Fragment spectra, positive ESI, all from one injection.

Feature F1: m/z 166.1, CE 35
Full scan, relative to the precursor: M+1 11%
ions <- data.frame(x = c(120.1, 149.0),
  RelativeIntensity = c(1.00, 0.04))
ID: Tentative composition C9H12NO2+. A better scan would help confirm this. It comes off at 14.9 min.

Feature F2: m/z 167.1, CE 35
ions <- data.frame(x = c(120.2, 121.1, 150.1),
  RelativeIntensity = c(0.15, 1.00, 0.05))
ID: Tentative composition C9H12NO2+. What was isolated is the M+1 isotope of that ion. It comes off at 14.9 min.

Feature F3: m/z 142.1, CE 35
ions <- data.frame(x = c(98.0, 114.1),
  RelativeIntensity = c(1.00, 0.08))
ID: Tentative composition C6H12N3O+. A better scan would help confirm this. The spectrum may be mixed. It comes off at 15.0 min.

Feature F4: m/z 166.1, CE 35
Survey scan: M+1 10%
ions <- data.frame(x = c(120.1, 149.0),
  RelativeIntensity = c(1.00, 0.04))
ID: Tentative composition C9H12NO2+. A better scan would help confirm this. It comes off at 14.8 min.

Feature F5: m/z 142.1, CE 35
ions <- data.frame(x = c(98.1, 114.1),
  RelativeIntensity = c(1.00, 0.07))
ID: Tentative composition C6H12N3O+. A better scan would help confirm this. It comes off at 14.7 min.

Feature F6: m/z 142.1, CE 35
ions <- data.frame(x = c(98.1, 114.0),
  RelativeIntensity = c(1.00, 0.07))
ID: Tentative composition C6H12N3O+. The spectrum may be mixed. It comes off at 14.8 min.

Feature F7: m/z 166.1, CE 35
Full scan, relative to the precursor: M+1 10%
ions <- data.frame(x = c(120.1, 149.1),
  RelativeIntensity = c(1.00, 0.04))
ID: Ion formula C9H12NO2+; adduct and structure open. A better scan would help confirm this. It comes off at 14.9 min.

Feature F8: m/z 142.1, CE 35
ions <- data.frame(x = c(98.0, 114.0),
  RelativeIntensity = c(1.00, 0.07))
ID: Tentative composition C6H12N3O+. A better scan would help confirm this. It comes off at 14.8 min.

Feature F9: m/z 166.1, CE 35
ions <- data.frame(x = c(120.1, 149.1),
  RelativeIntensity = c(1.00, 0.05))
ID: Tentative composition C9H12NO2+. A better scan would help confirm this. It comes off at 15.0 min.

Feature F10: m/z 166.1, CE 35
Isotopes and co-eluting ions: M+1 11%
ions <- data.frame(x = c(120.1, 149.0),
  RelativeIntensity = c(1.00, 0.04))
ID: Tentative composition C9H12NO2+. A better scan would help confirm this. It comes off at 14.7 min.

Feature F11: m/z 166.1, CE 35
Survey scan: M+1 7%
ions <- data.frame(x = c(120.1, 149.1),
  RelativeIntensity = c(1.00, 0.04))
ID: Tentative composition C9H12NO2+. It comes off at 15.0 min.

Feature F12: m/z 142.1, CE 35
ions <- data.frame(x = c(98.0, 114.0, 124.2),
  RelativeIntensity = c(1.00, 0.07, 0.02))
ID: Tentative composition C6H12N3O+. A better scan would help confirm this. It comes off at 15.1 min.

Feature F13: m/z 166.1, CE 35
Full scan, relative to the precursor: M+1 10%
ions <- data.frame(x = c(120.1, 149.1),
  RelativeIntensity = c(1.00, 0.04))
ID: Tentative composition C9H12NO2+. A better scan would help confirm this. It comes off at 14.8 min.

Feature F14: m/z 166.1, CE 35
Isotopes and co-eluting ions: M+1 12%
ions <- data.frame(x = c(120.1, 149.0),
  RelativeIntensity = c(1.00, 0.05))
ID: Tentative composition C9H12NO2+. A better scan would help confirm this. It comes off at 14.8 min.

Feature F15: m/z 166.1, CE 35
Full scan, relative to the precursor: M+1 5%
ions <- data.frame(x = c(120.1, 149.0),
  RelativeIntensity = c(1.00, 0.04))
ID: Tentative composition C9H12NO2+. A better scan would help confirm this. It comes off at 14.8 min.

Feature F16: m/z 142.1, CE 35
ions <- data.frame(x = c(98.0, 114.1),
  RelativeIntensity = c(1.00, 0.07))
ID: Tentative composition C6H12N3O+. A better scan would help confirm this. It comes off at 14.8 min.

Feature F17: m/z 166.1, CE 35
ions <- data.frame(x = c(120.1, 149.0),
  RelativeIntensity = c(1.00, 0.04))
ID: Tentative composition C9H12NO2+. A better scan would help confirm this. It comes off at 15.1 min.

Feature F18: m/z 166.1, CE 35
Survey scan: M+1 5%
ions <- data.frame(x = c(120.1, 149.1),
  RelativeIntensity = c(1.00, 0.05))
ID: Tentative composition C9H12NO2+. A better scan would help confirm this. It comes off at 15.0 min.

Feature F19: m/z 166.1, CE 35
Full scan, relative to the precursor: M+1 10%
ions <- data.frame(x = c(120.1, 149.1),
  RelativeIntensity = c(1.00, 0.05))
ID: Ion formula C9H12NO2+; adduct and structure open. A better scan would help confirm this. It comes off at 14.9 min.

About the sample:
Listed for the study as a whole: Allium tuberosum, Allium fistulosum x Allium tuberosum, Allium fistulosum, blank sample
Instrument: LTQ-FT (Thermo Fisher Scientific)
Sample: organism: Allium tuberosum; cultivar: Kinumidori; tissue: leaf
Dataset: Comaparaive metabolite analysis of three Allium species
